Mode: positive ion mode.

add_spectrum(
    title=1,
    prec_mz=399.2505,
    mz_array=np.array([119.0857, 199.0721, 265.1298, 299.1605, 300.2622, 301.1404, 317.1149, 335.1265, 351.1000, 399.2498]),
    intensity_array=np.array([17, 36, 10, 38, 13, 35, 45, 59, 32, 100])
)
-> Tentative composition C18H40O7P+. tR 1.1 min.

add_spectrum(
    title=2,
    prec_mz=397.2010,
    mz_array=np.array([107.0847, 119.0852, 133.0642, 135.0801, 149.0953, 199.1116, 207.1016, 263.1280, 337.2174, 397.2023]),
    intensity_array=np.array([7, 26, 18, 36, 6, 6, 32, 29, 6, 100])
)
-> Tentative composition C24H29O5+. tR 1.2 min.
Chance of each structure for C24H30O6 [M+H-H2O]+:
  Dimethyldibenzylidene sorbitol, Cc1ccc(C2OC3COC(c4ccc(C)c(C)c4)OC3C(C(O)CO)O2)cc1C: 0.10
  Cc1cc(C)cc(C2OC3COC(c4cc(C)cc(C)c4)OC3C(C(O)CO)O2)c1: 0.03
  other: 0.87
Annotated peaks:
  397.2023 precursor
  263.1280 C15H19O4+
  207.1016 C12H15O3+
  199.1116 C14H15O+
  149.0953 C10H13O+
  135.0801 C9H11O+
  133.0642 C9H9O+
  119.0852 C9H11+
  107.0847 C8H11+

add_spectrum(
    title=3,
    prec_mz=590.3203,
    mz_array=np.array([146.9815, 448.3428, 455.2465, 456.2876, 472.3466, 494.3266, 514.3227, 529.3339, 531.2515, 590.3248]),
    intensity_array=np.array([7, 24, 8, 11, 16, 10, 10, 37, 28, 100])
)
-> Tentative composition C30H50NNaO7P+. This scan alone may not settle the call. tR 1.2 min.

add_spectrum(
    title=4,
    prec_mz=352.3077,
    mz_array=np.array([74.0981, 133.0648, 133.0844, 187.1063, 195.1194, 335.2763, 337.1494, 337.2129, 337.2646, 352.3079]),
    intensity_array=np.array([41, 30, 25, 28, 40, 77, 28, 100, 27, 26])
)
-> Unknown. tR 1.2 min.

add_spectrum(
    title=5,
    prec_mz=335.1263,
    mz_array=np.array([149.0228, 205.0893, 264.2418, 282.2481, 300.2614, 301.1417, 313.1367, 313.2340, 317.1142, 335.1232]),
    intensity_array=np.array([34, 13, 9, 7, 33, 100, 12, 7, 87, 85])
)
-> Composition C16H24KO5+; not identified further. Another ion of the same compound would help confirm this. tR 1.1 min.

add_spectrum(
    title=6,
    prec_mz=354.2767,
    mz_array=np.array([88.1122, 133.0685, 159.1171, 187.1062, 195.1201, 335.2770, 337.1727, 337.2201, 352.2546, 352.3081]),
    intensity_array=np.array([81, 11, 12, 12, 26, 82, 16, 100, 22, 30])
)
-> By mass alone: 159.1171 C12H15+, 88.1122 C5H14N+. tR 1.2 min.

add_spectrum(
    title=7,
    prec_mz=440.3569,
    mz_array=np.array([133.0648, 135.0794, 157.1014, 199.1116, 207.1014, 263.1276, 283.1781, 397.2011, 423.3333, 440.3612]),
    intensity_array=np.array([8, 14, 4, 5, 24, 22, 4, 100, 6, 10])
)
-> Likely formula C22H46O7 ([M+NH4]+, ion C22H50NO7+). Some main peaks are unassigned, so the spectrum may be mixed. tR 1.2 min.

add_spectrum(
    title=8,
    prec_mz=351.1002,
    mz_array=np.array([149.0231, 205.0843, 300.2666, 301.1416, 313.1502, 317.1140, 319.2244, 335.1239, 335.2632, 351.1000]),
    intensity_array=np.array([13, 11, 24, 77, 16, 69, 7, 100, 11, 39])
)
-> Composition C19H20KO4+; not identified further. Another ion of the same compound would help confirm this. Some main peaks are unassigned, so the spectrum may be mixed. tR 1.1 min.

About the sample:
Organism or sample type: Mus musculus
Time: 1 year old
Material: retinal tissue
Genotype: Abca1/Abcg1 double knockout, cone specific
Dataset: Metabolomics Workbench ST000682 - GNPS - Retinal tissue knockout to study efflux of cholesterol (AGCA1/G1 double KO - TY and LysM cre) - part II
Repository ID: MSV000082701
